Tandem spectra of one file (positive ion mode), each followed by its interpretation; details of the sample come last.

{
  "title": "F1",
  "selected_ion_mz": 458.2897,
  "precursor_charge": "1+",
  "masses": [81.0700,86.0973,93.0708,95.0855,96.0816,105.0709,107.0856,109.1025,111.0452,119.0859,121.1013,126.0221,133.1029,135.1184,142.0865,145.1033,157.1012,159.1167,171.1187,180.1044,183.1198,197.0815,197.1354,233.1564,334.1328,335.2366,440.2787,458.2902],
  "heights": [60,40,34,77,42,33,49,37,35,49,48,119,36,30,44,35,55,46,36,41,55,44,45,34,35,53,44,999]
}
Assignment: Mass differences fit H2O to 440.2787. Ion formula probably C27H40NO5+. A better scan would help confirm this. Retention 3.4 min.

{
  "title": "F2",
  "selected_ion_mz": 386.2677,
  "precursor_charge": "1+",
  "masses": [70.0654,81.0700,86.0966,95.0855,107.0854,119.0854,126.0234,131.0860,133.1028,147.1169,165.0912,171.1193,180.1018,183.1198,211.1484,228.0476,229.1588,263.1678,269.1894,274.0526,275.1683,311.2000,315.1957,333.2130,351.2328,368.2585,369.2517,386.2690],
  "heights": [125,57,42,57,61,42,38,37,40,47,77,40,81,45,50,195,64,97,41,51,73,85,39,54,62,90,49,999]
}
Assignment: Mass differences fit H2O to 368.2585, H2O + NH3 to 351.2328. Ion formula probably C24H36NO3+. A better scan would help confirm this. Retention 3.4 min.

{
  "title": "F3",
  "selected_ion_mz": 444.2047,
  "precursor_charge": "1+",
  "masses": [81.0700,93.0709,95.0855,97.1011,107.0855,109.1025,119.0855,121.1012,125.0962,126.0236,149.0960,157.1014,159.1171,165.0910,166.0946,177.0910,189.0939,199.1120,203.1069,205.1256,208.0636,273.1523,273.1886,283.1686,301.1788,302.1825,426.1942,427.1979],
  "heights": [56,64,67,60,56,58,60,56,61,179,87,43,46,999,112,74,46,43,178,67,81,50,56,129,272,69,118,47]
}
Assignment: Mass differences fit H2O to 426.1942. Fragments with one fitting formula: 119.0855 C9H11+, 109.1025 C8H13+, 97.1011 C7H13+, 95.0855 C7H11+, 93.0709 C7H9+. No formula scored well. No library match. Retention 3.4 min.

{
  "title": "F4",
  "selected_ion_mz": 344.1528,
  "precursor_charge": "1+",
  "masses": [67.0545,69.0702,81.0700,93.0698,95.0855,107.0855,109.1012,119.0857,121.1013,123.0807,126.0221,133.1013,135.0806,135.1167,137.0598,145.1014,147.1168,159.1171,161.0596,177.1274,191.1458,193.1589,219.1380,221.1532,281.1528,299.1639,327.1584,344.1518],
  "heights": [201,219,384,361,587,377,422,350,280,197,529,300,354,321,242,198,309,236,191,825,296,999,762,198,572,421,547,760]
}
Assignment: Main product ions: 219.1380 C14H19O2+, 193.1589 C13H21O+, 177.1274 C12H17O+. Ion formula probably C16H26NO5S+. Retention 3.4 min.

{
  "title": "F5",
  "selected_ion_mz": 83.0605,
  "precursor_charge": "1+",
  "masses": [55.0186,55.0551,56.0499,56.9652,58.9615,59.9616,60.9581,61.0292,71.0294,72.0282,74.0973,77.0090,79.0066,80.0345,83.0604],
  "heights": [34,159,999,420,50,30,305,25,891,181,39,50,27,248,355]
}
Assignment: Mass differences fit HCN to 56.0499. The ion is C4H7N2+. A better scan would help confirm this. Much of the strong signal is not assigned to this ion. Retention 3.5 min.

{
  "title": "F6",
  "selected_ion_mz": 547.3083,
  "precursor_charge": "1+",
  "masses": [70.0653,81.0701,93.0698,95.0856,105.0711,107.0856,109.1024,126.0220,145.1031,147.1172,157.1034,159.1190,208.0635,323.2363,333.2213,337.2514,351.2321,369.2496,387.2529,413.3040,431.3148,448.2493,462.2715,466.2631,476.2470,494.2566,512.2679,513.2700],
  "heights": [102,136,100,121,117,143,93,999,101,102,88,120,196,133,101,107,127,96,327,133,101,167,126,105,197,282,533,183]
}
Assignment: Ion formula probably C26H47N2O8S+. Another ion of the same compound would help confirm this. Retention 3.4 min.

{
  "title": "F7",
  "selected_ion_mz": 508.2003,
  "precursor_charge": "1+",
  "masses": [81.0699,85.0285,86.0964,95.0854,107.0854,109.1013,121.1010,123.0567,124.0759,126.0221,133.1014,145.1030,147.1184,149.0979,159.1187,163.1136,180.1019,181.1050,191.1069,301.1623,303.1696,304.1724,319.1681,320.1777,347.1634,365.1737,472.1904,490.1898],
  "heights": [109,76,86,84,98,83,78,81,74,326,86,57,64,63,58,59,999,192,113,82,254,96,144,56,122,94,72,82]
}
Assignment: Ion formula probably C25H34NO8S+. A better scan would help confirm this. Retention 3.4 min.

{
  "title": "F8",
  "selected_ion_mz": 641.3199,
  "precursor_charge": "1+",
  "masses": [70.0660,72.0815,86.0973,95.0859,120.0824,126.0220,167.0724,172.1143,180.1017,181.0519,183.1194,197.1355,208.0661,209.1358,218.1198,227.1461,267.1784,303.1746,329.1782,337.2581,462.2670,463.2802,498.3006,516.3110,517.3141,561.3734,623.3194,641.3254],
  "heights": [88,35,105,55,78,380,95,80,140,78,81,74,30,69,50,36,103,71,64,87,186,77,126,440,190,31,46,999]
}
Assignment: Fragments with one fitting formula: 95.0859 C7H11+, 86.0973 C5H12N+, 72.0815 C4H10N+, 70.0660 C4H8N+. Possible markers: 86.0973 (leucine or isoleucine immonium), 70.0660 (proline immonium). No formula scored well. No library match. Retention 3.4 min.

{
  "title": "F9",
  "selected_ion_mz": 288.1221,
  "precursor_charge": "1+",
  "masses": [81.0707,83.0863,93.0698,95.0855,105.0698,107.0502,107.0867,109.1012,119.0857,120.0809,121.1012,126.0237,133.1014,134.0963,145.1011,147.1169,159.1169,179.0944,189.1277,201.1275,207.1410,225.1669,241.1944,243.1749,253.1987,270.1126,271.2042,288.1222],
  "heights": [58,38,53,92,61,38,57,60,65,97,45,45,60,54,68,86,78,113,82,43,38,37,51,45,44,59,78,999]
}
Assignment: Mass differences fit H2O to 270.1126. Fragments with one fitting formula: 159.1169 C12H15+, 147.1169 C11H15+, 145.1011 C11H13+, 120.0809 C8H10N+, 95.0855 C7H11+. Possible markers: 120.0809 (phenylalanine immonium). Ranked ion formulas (unconfirmed): C16H18NO4+ (86% of fragment height). The first would be C16H17NO4 as [M+H]+. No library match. Retention 3.5 min.

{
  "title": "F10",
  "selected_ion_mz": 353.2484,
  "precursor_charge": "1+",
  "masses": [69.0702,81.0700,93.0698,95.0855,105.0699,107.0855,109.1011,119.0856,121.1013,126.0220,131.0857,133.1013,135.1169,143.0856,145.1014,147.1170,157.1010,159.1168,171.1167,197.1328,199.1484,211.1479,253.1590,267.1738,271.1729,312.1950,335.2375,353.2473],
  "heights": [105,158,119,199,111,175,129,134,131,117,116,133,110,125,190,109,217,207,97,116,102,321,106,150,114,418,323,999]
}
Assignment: Mass differences fit H2O to 335.2375. Main product ions: 335.2375 C24H31O+, 211.1479 C16H19+. Ion formula probably C24H33O2+. Possibly formed in the source. Retention 3.5 min.

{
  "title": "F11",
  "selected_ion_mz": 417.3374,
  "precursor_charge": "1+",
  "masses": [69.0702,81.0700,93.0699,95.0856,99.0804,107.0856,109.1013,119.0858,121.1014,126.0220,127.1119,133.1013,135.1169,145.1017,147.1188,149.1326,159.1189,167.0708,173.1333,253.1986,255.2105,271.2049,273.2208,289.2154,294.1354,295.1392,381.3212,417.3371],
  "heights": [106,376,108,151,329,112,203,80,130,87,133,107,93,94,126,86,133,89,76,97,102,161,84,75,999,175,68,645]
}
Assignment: Fragment formulas: 271.2049 C19H27O+, 109.1013 C8H13+, 99.0804 C6H11O+, 81.0700 C6H9+. The ion is C27H45O3+. Retention 3.5 min.

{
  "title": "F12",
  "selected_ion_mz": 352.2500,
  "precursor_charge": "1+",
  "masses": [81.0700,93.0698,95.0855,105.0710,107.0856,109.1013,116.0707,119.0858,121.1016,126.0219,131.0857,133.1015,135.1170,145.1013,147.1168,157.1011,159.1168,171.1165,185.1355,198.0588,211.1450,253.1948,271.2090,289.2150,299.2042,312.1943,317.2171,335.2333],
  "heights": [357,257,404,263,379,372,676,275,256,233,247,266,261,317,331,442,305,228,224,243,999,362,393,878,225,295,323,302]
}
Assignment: Fragment formulas: 289.2150 C19H29O2+, 253.1948 C19H25+, 157.1011 C12H13+, 109.1013 C8H13+, 107.0856 C8H11+, 95.0855 C7H11+. Ion formula probably C20H34NO4+. Retention 3.4 min.

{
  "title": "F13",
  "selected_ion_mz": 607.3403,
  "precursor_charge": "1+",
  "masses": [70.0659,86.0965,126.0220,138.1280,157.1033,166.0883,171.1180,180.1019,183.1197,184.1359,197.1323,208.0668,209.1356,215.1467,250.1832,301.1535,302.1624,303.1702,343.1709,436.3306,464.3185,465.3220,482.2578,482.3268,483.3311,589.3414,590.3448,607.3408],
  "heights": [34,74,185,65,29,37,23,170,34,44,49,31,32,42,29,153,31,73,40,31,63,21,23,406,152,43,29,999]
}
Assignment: Fragments with one fitting formula: 171.1180 C13H15+, 138.1280 C9H16N+, 86.0965 C5H12N+, 70.0659 C4H8N+. Possible markers: 86.0965 (leucine or isoleucine immonium). No formula scored well. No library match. Retention 3.4 min.

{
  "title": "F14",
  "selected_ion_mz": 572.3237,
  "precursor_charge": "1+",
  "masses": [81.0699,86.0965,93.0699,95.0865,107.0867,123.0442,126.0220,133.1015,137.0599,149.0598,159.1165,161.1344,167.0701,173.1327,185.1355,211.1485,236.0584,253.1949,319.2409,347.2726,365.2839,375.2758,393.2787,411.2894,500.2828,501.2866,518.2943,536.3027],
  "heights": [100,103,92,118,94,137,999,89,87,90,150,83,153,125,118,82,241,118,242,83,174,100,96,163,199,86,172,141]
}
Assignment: Mass differences fit 2 H2O to 536.3027, 3 H2O to 518.2943. Peaks explained: 500.2828 C29H42NO4S+, 236.0584 C8H14NO5S+, 126.0220 C2H8NO3S+. C29H50NO8S+; most likely C29H49NO8S as [M+H]+. No structure assigned. Likely class: Steroids and steroid derivatives. Retention 3.5 min.

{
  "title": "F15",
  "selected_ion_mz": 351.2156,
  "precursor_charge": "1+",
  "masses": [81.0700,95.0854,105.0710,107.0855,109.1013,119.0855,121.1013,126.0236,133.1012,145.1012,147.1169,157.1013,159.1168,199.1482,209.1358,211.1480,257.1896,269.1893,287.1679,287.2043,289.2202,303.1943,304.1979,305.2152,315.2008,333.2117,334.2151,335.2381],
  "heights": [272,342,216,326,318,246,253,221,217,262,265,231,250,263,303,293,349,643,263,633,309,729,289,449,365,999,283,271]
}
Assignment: Fragments with one fitting formula: 147.1169 C11H15+, 109.1013 C8H13+, 107.0855 C8H11+, 95.0854 C7H11+, 81.0700 C6H9+. No formula scored well. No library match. Retention 3.5 min.

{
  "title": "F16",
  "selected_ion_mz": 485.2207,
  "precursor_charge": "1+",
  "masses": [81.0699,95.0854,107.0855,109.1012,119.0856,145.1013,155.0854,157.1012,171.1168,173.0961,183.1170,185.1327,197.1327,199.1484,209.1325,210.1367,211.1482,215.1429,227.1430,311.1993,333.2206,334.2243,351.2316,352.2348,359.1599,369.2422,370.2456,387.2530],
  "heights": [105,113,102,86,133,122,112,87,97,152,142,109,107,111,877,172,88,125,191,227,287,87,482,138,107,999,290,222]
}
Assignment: C24H37O8S+; most likely C24H36O8S as [M+H]+. No structure assigned. Retention 3.5 min.

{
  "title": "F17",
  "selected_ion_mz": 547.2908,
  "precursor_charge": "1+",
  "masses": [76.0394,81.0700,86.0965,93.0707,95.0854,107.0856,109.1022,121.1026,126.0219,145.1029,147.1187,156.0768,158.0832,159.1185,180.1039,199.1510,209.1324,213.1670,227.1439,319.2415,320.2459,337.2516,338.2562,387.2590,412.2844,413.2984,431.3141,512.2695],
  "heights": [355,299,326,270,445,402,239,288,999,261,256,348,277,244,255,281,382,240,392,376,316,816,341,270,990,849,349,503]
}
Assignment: Fragments with one fitting formula: 107.0856 C8H11+, 95.0854 C7H11+, 86.0965 C5H12N+, 81.0700 C6H9+, 76.0394 C2H6NO2+. Possible markers: 86.0965 (leucine or isoleucine immonium). No formula scored well. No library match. Retention 3.4 min.

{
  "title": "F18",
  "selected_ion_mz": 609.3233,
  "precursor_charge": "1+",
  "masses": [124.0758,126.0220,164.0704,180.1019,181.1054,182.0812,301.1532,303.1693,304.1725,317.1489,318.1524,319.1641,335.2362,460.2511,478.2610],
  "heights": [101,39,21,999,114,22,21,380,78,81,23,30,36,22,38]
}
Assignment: C33H45N4O7+; most likely C33H44N4O7 as [M+H]+. No structure assigned. Likely class: Tetrapyrroles and derivatives. Retention 3.6 min.
Structure candidates for C33H44N4O7 [M+H]+, most likely first: 0.30 CCC1=C(C)C(Cc2[nH]c(Cc3[nH]c(CC4NC(=O)C(C)=C4CCO)c(C)c3CCC(=O)O)c(CCC(=O)O)c2C)NC1=O | 0.04 CC=C1C(=O)NC(Cc2[nH]c(Cc3[nH]c(=CC4NC(=O)C(C)C4CC)c(=CO)c3CCC(=O)O)c(CCC(=O)O)c2C)C1C | 0.04 CCC1C(=O)NC(Cc2[nH]c(Cc3[nH]c(C=C4NC(=O)C(C)C4CC)c(C)c3CCC(=O)O)c(CCC(=O)O)c2C)C1=CO | 0.62 something else

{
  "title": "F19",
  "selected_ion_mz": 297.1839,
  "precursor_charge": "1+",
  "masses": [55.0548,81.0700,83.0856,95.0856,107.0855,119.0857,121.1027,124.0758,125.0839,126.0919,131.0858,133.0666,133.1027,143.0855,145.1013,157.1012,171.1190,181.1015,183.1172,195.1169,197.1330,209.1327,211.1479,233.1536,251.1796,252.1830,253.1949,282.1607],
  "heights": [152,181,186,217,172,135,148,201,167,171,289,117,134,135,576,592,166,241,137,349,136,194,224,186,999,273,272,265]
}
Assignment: Mass differences fit CO2 to 253.1949, CH2O2 to 251.1796. Fragments with one fitting formula: 157.1012 C12H13+, 145.1013 C11H13+, 131.0858 C10H11+, 95.0856 C7H11+, 83.0856 C6H11+. No formula scored well. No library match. Retention 3.4 min.

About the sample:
Organism: Mus musculus
Mass spectrometer: Q-Exactive
Preparation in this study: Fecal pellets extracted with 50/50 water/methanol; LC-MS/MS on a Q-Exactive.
Extract: 50/50 water/methanol
Cage: 10
Dose: 4 weeks
Medium: high-fat diet
Time: collection 5
Genotype: LDLR knockout
Material: feces
Setting: In chamber
Treatment: intermittent hypoxia (IHH)
Latitude and longitude as deposited: 32.84 N, 117.26 W
Project: Mouse Fecal Metabolites
